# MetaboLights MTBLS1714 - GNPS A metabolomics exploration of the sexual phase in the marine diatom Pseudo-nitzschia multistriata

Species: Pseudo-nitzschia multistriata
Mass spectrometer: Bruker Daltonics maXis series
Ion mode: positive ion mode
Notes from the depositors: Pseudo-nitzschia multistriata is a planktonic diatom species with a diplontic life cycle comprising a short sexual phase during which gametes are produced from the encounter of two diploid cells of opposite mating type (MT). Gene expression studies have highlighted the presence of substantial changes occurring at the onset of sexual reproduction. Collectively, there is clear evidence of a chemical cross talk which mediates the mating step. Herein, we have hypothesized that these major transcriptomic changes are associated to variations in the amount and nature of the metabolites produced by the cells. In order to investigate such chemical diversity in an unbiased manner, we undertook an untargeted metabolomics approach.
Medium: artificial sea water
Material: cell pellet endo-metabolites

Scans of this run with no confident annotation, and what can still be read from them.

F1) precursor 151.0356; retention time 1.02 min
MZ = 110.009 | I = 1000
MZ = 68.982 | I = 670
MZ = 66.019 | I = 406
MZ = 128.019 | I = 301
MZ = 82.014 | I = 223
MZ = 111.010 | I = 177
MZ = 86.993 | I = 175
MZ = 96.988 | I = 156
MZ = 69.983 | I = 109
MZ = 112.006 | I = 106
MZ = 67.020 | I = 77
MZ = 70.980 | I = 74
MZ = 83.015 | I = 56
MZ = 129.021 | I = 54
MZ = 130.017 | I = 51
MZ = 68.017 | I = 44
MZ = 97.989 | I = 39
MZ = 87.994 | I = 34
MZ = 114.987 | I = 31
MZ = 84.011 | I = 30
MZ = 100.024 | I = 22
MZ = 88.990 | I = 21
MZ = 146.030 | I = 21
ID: Likely magnesium adduct ion: MgC5H7N2O2+. Confidence 0.53.

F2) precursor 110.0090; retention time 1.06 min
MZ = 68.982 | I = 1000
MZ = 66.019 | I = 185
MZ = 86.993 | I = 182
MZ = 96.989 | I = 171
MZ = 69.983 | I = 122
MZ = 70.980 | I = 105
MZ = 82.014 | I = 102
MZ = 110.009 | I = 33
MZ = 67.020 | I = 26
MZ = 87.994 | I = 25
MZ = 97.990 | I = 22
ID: Likely magnesium adduct ion: MgC3H4NO2+. Confidence 0.73.

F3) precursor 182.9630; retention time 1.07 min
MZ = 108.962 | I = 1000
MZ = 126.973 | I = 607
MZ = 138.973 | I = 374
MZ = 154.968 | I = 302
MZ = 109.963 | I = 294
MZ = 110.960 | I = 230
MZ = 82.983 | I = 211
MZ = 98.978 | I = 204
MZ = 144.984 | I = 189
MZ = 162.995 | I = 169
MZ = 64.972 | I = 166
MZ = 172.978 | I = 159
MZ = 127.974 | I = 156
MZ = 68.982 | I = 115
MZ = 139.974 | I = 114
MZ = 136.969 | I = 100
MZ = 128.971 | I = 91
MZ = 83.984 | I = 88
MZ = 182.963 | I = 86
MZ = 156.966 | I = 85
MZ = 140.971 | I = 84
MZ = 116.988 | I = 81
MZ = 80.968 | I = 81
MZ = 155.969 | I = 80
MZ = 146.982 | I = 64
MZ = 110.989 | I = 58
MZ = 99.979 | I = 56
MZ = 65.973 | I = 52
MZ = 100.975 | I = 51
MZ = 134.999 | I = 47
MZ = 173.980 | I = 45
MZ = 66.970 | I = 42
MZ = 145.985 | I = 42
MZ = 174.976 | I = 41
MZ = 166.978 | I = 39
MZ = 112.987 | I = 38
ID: Reads as inorganic or metal-containing ion. Confidence 0.80.

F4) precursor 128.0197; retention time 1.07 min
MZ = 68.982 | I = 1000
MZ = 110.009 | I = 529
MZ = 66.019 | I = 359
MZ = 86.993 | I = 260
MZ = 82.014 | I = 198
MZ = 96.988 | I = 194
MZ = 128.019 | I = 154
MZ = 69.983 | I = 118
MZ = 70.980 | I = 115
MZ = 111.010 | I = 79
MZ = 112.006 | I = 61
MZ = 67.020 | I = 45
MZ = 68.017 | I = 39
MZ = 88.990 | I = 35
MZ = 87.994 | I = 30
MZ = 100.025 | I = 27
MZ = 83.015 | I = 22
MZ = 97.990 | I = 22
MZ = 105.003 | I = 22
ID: Likely magnesium adduct ion: MgC3H6NO3+. Confidence 0.56.

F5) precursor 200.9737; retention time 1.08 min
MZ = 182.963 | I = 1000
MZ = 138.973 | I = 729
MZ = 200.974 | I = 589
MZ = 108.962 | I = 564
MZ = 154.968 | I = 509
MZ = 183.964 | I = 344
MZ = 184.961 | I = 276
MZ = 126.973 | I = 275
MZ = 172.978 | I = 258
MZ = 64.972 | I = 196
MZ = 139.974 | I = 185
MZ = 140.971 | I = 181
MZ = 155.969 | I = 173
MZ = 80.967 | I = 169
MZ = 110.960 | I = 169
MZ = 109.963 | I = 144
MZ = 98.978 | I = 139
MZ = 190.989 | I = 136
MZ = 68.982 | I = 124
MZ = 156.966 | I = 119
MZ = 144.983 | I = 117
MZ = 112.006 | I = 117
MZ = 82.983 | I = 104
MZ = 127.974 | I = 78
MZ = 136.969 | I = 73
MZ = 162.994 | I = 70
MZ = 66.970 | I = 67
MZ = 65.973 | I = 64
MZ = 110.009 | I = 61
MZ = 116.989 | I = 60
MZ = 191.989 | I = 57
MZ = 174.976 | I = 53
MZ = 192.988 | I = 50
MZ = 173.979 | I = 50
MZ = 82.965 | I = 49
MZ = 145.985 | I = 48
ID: Reads as inorganic or metal-containing ion. Confidence 0.80.

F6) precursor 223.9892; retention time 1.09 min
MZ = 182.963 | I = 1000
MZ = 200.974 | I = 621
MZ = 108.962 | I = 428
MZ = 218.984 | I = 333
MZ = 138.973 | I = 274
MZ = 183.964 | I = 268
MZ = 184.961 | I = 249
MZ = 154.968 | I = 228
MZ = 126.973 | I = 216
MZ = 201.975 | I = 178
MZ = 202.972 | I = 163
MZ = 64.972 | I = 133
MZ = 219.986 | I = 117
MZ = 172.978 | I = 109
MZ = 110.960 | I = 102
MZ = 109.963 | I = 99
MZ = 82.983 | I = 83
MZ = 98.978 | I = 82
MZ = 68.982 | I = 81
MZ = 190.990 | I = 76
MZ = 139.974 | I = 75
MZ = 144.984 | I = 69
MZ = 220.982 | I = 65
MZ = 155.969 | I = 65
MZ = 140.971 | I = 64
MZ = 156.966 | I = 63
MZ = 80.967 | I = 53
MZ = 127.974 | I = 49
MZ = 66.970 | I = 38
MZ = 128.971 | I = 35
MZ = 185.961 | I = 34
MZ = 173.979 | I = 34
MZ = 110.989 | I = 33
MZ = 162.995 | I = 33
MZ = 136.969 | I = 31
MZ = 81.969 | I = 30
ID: Reads as inorganic or metal-containing ion. Confidence 0.80.

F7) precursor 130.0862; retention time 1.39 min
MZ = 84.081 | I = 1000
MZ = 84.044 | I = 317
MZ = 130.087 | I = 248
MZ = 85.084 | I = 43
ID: [M+H]+ of C6H11NO2; best candidate, uncertain: Pipecolic acid, O=C(O)C1CCCCN1. Confidence 0.70.
Possible structures for C6H11NO2 [M+H]+ (probability): Pipecolic acid, O=C(O)C1CCCCN1 (0.70) | something else (0.30)
Annotated peaks: 130.087 precursor | 84.081 C5H10N+ loss of CH2O2 | 84.044 C4H6NO+ loss of C2H6O

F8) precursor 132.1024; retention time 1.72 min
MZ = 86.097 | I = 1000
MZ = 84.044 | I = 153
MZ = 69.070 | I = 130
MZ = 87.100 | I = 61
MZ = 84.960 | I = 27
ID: Tentatively Leucine, CC(C)CC(N)C(=O)O or a related isomer (C6H13NO2, [M+H]+). Confidence 0.62.
Possible structures for C6H13NO2 [M+H]+ (probability): Leucine, CC(C)CC(N)C(=O)O (0.62) | Isoleucine, CCC(C)C(N)C(=O)O (0.05) | something else (0.33)
Annotated peaks: 86.097 C5H12N+ loss of CH2O2 | 84.044 C4H6NO+ loss of C2H8O | 69.070 C5H9+ loss of CH5NO2

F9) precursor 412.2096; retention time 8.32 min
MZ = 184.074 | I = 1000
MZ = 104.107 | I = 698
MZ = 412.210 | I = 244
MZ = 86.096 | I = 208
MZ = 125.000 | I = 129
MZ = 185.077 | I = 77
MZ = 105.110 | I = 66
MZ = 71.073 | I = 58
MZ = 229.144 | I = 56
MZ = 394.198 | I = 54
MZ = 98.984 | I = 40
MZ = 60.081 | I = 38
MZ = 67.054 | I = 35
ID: Tentatively the lipid LPC 9:1;O (C17H34NO8P, [M+H]+). Confidence 0.76.
Annotated peaks: 412.210 precursor | 394.198 C17H33NO7P+ loss of H2O | 229.144 C12H21O4+ loss of C5H14NO4P | 184.074 C5H15NO4P+ | 125.000 C2H6O4P+ | 104.107 C5H14NO+ | 86.096 C5H12N+

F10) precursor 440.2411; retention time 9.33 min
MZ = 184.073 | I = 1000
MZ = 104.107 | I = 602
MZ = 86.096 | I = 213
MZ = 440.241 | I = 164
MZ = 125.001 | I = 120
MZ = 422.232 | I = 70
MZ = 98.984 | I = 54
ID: Tentatively the lipid PC 11:0 (C19H38NO8P, [M+H]+). Confidence 0.95.
Annotated peaks: 440.241 precursor | 422.232 C19H37NO7P+ loss of H2O | 184.073 C5H15NO4P+ | 125.001 C2H6O4P+ | 104.107 C5H14NO+ | 98.984 H4O4P+ | 86.096 C5H12N+

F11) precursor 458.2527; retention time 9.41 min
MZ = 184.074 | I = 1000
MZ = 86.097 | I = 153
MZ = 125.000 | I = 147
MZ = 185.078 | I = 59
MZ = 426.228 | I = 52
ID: Tentative composition C19H41NO9P+. Confidence 0.51.
Annotated peaks: 426.228 C18H37NO8P+ loss of CH4O | 184.074 C5H15NO4P+ | 125.000 C2H6O4P+ | 86.097 C5H12N+

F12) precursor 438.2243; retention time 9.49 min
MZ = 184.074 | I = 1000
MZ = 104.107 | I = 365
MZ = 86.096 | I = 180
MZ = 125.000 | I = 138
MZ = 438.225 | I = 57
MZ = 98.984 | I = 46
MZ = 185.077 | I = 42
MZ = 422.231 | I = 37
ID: Likely formula C19H36NO8P ([M+H]+, ion C19H37NO8P+). A better scan would help confirm this. Confidence 0.76.
Annotated peaks: 438.225 precursor | 184.074 C5H15NO4P+ | 125.000 C2H6O4P+ | 104.107 C5H14NO+ | 98.984 H4O4P+ | 86.096 C5H12N+

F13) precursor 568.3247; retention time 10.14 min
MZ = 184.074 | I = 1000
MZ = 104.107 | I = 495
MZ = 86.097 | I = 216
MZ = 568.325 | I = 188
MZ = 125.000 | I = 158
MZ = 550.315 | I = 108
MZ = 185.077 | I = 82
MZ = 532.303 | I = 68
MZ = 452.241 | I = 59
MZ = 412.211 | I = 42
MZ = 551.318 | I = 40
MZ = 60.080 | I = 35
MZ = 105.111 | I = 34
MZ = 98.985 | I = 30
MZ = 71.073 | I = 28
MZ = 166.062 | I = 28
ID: Tentatively the lipid PC 18:1;O2 (C26H50NO10P, [M+H]+). Confidence 0.82.
Annotated peaks: 568.325 precursor | 550.315 C26H49NO9P+ loss of H2O | 532.303 C26H47NO8P+ loss of 2 H2O | 452.241 C20H39NO8P+ loss of C6H12O2 | 412.211 C17H35NO8P+ loss of C9H16O2 | 184.074 C5H15NO4P+ | 125.000 C2H6O4P+ | 104.107 C5H14NO+ | 86.097 C5H12N+

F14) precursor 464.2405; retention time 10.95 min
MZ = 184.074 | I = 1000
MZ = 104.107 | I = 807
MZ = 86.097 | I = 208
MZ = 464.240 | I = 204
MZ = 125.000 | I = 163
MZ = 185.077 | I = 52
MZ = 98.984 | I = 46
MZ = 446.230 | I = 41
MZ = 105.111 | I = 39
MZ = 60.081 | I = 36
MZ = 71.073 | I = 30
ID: Candidate ion formulas, none certain: C21H39NO8P+ (score 0.89, explains 89%). The first would be C21H38NO8P as [M+H]+. Assuming C21H39NO8P+: peaks explained: 446.230 C21H37NO7P+, 184.074 C5H15NO4P+, 125.000 C2H6O4P+, 104.107 C5H14NO+, 98.984 H4O4P+, 86.097 C5H12N+.

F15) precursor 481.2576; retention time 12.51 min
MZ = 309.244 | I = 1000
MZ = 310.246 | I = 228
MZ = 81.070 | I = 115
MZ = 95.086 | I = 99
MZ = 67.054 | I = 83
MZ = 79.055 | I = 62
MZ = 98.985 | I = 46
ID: Probably LPG 16:2, C22H41O9P, as [M+H]+. Confidence 0.79.
Annotated peaks: 309.244 C19H33O3+ loss of C3H9O6P | 98.985 H4O4P+ | 95.086 C7H11+ | 81.070 C6H9+ | 79.055 C6H7+ | 67.054 C5H7+
